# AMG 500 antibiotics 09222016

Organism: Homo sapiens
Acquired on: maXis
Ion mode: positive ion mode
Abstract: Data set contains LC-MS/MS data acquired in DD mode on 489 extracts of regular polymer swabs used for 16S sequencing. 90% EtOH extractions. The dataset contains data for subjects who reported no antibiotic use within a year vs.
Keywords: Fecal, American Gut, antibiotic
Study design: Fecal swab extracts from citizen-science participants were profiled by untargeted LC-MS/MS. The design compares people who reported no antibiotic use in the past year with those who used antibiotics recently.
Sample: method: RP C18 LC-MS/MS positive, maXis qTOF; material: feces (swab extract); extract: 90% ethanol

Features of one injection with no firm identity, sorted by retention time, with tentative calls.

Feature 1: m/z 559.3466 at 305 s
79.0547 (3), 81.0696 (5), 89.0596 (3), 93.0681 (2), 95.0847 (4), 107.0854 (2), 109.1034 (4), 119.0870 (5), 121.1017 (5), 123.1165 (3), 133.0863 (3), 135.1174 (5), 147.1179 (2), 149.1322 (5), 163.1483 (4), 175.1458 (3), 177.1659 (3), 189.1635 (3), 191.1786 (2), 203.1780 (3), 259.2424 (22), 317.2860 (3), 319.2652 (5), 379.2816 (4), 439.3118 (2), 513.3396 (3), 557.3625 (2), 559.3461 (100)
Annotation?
Losses from the precursor: CH2O2 to 513.3396, C6H12O6 to 379.2816. By mass alone: 163.1483 C12H19+, 149.1322 C11H17+, 135.1174 C10H15+, 133.0863 C6H13O3+, 123.1165 C9H15+, 121.1017 C9H13+, 107.0854 C8H11+, 95.0847 C7H11+, 89.0596 C4H9O2+, 81.0696 C6H9+, 79.0547 C6H7+.

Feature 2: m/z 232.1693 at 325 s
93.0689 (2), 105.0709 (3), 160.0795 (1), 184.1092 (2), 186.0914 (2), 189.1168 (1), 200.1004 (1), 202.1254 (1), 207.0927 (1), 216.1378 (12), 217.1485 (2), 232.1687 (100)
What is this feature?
Best ion formula, uncertain: C15H22NO+.

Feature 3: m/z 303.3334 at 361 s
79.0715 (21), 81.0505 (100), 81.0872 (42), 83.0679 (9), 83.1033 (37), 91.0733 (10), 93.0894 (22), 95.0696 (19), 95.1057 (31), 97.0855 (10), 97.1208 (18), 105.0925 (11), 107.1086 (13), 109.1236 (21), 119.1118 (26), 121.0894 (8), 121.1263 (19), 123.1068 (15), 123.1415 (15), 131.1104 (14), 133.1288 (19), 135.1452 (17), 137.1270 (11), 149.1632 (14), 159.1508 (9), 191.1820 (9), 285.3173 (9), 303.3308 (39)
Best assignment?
No confident match or formula.
